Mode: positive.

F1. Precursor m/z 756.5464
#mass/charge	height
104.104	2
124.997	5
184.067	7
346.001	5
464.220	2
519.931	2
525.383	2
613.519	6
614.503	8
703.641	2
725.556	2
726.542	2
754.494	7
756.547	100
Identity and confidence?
C42H79NO8P+; most likely C42H78NO8P as [M+H]+. No structure assigned. tR 538 s.

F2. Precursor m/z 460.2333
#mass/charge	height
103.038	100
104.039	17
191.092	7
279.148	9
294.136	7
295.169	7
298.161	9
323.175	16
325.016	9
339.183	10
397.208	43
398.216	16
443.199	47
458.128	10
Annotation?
Fragments with one fitting formula: 103.038 C4H7O3+. No formula scored well. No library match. tR 460 s.

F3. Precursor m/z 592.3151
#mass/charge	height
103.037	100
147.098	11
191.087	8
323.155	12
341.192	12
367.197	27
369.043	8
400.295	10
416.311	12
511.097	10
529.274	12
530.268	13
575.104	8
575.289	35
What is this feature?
Losses from the precursor: NH3 to 575.289. No formula scored well. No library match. tR 457 s.

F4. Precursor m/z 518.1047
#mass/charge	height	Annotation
261.068	7
288.073	6
289.102	8
296.040	8	C12H11ClN3O4+
297.063	11
298.063	5
324.067	86	C18H12ClFN3+
325.073	7
326.065	27
342.084	17
343.078	5
344.074	13	C17H14NO7+
503.312	5
518.105	100	precursor
Which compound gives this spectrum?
[M+H]+ of C24H21ClFN3O7; a weak lead is 1-hydroxymidazolam beta-glucuronide, O=C(O)C1OC(OCc2ncc3n2-c2ccc(Cl)cc2C(c2ccccc2F)=NC3)C(O)C(O)C1O or something close to it. Likely class: Benzodiazepines. tR 453 s.
Possible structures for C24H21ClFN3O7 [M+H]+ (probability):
- 0.60 1-hydroxymidazolam beta-glucuronide, O=C(O)C1OC(OCc2ncc3n2-c2ccc(Cl)cc2C(c2ccccc2F)=NC3)C(O)C(O)C1O
- 0.05 4-hydroxymidazolam beta-glucuronide, Cc1ncc2n1-c1ccc(Cl)cc1C(c1ccccc1F)=NC2OC1OC(C(=O)O)C(O)C(O)C1O
- 0.35 something else

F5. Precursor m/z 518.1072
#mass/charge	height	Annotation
176.048	5
270.045	5
289.105	8
296.050	10
297.058	9	C17H11ClFN2+
323.067	6
324.069	52	C18H12ClFN3+
325.071	19
326.064	18
327.067	7
340.272	8
342.081	25	C14H17ClN3O5+
344.076	9
518.110	100	precursor
Best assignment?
C24H22ClFN3O7+; most likely C24H21ClFN3O7 as [M+H]+. No structure assigned. tR 472 s.
Possible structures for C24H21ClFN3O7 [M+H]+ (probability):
- 0.38 1-hydroxymidazolam beta-glucuronide, O=C(O)C1OC(OCc2ncc3n2-c2ccc(Cl)cc2C(c2ccccc2F)=NC3)C(O)C(O)C1O
- 0.23 4-hydroxymidazolam beta-glucuronide, Cc1ncc2n1-c1ccc(Cl)cc1C(c1ccccc1F)=NC2OC1OC(C(=O)O)C(O)C(O)C1O
- 0.14 O=C(O)C1OC(OCc2cnc3n2-c2ccc(Cl)cc2C(c2ccccc2F)=NC3)C(O)C(O)C1O
- 0.25 something else

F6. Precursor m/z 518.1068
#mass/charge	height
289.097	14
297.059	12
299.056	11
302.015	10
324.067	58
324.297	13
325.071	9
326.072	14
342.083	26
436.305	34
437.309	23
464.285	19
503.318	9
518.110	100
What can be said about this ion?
Best ion formula, uncertain: C24H22ClFN3O7+. tR 482 s.

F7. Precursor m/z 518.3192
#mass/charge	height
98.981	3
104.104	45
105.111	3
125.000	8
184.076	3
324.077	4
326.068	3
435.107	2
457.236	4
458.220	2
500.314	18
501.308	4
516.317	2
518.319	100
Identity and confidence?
Composition C26H49NO7P+; not identified further. tR 544 s.

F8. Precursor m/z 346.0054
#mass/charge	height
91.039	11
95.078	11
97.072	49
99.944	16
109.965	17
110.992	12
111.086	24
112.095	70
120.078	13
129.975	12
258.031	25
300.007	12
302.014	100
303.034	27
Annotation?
Fragments with one fitting formula: 91.039 C3H7O3+. No formula scored well. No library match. tR 435 s.

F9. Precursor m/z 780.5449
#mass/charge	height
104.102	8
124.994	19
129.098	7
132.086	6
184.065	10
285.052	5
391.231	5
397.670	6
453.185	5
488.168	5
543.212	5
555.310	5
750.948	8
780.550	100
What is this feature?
Best ion formula, uncertain: C44H79NO8P+. This scan alone may not settle the call. tR 520 s.

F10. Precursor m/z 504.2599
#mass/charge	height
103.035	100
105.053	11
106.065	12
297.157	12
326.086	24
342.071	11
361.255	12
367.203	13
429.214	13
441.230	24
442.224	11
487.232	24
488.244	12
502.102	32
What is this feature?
Losses from the precursor: NH3 to 487.232. Fragments with one fitting formula: 106.065 C7H8N+. No formula scored well. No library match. tR 464 s.

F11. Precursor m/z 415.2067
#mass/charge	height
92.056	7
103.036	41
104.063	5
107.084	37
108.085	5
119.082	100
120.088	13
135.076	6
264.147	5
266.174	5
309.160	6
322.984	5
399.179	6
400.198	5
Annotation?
Best ion formula, uncertain: C24H31O6+. Some main peaks are unassigned, so the spectrum may be mixed. tR 528 s.

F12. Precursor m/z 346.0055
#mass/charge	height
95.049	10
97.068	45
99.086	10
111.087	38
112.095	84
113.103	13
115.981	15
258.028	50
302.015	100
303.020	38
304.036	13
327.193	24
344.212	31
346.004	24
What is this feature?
Fragments with one fitting formula: 95.049 C6H7O+. No formula scored well. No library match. tR 433 s.

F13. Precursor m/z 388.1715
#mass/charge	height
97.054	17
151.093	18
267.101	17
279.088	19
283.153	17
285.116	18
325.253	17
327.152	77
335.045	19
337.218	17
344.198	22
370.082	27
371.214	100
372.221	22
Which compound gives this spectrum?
Best ion formula, uncertain: C21H26NO6+. Some main peaks are unassigned, so the spectrum may be mixed. tR 436 s.

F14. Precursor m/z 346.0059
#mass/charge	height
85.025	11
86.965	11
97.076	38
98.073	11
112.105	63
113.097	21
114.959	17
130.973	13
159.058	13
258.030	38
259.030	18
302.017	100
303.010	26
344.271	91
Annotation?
Losses from the precursor: CO2 to 302.017. Fragments with one fitting formula: 97.076 C5H9N2+. No formula scored well. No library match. tR 504 s.

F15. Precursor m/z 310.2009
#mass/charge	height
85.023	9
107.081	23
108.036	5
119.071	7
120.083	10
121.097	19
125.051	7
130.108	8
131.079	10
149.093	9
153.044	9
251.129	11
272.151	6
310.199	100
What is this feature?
Losses from the precursor: C3H9N to 251.129. Fragments with one fitting formula: 107.081 C3H11N2O2+. No formula scored well. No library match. tR 439 s.

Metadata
Species: Homo sapiens
Acquired on: micrOTOF-Q II
Data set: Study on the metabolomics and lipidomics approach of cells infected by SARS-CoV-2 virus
Tags: mass spectrometry, metabolomics, lipidomics, SARS-CoV-2
